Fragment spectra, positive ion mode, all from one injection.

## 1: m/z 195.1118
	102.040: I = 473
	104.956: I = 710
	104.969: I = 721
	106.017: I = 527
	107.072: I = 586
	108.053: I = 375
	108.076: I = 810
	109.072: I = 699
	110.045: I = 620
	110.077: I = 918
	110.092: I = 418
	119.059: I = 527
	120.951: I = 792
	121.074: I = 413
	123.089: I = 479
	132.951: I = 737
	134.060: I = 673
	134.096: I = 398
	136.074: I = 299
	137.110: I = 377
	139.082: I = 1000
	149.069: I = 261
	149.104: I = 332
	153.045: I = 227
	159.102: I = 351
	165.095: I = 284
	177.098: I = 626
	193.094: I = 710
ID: Best ion formula, uncertain: C10H15N2O2+. This spectrum alone may not be enough to confirm it. Some main peaks are unassigned, so the spectrum may be mixed. Retention time: 231 s.

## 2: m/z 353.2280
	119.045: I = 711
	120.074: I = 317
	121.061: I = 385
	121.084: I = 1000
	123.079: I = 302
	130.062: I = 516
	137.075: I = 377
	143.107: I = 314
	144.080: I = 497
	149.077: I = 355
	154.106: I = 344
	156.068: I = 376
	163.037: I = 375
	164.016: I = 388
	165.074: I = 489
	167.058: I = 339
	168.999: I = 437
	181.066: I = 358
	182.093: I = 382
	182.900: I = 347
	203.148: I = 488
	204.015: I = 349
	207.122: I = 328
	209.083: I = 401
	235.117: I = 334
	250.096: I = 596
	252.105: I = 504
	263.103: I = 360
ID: Low-mass fragments fit 143.107 C8H15O2+. Formula: undetermined. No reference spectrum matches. Retention time: 633 s.

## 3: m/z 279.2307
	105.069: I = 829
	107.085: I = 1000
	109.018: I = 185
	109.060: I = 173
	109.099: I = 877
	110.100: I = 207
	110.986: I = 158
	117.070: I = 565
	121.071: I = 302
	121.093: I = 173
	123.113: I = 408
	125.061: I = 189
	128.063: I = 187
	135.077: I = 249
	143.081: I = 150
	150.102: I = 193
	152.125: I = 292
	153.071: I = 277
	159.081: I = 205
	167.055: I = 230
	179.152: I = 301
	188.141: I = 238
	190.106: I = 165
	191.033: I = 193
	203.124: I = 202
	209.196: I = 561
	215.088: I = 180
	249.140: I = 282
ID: Best ion formula, uncertain: C18H31O2+. Some main peaks are unassigned, so the spectrum may be mixed. Retention time: 811 s.

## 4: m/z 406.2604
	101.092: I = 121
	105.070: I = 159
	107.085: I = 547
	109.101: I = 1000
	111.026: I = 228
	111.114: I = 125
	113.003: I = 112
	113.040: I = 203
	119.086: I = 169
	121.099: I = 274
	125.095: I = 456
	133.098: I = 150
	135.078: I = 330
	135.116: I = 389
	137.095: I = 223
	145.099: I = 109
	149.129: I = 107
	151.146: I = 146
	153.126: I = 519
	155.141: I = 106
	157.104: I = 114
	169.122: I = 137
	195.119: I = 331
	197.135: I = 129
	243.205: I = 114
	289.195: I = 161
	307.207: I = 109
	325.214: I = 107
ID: Low-mass fragments fit 119.086 C9H11+, 109.101 C8H13+, 107.085 C8H11+, 105.070 C8H9+. Formula: undetermined. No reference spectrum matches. Retention time: 921 s.

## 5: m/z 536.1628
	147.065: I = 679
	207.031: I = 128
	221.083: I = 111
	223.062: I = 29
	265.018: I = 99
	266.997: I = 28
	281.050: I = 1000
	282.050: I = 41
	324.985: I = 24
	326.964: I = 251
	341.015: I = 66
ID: Reads as siloxane background ion. Retention time: 1292 s.

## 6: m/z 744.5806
	111.115: I = 92 "C8H15+"
	113.132: I = 42 "C8H17+"
	117.090: I = 210 "C6H13O2+"
	127.147: I = 34
	131.069: I = 44 "C6H11O3+"
	133.085: I = 1000 "C6H13O3+"
	135.099: I = 32
	175.094: I = 31
	177.111: I = 228 "C8H17O4+"
ID: Tentatively CCCCCCCCCCCCCCCCOCCOCCOCCOCCOCCOCCOCCOCCOCCOCCOCCO or a related isomer (C38H78O12, [M+NH4]+). Class: Organooxygen compounds. Retention time: 1335 s.
Ranked candidates for C38H78O12 [M+NH4]+: CCCCCCCCCCCCCCCCOCCOCCOCCOCCOCCOCCOCCOCCOCCOCCOCCO: 0.61 | not listed: 0.39

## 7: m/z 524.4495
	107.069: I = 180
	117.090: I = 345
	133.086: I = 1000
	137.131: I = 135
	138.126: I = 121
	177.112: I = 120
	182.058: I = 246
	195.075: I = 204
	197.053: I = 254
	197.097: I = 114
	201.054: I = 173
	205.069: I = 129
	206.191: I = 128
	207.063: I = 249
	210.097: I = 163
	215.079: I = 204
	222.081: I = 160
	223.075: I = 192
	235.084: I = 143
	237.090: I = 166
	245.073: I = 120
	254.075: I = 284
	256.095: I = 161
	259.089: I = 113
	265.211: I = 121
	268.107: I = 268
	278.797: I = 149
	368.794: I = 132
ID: Best ion formula, uncertain: C28H62NO7+. This spectrum alone may not be enough to confirm it. Retention time: 1358 s.

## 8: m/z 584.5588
	100.075: I = 50 "C5H10NO+"
	107.084: I = 37
	109.100: I = 164 "C8H13+"
	111.079: I = 50 "C7H11O+"
	111.116: I = 110 "C8H15+"
	114.090: I = 34
	121.101: I = 61 "C9H13+"
	123.115: I = 94 "C9H15+"
	128.106: I = 23
	135.114: I = 40
	137.131: I = 29
	149.130: I = 25
	156.135: I = 26
	177.161: I = 30
	233.226: I = 35
	251.234: I = 51 "C17H31O+"
	254.281: I = 35
	268.261: I = 104 "C17H34NO+"
	268.298: I = 166 "C18H38N+"
	280.298: I = 750 "C19H38N+"
	298.309: I = 1000 "C19H40NO+"
	299.310: I = 38
	316.317: I = 27
	322.307: I = 78
	340.319: I = 114 "C21H42NO2+"
	530.525: I = 47 "C36H68NO+"
	548.535: I = 191 "C36H70NO2+"
	566.547: I = 222 "C36H72NO3+"
ID: C36H74NO4+; most likely C36H73NO4 as [M+H]+. No structure assigned. Class: Sphingolipids. Retention time: 1390 s.

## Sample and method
Study organism: Environmental
Mass spectrometer: Agilent 6545 LC/Q-TOF
Treatment: Tolcapone
Medium: GAM medium
Dataset: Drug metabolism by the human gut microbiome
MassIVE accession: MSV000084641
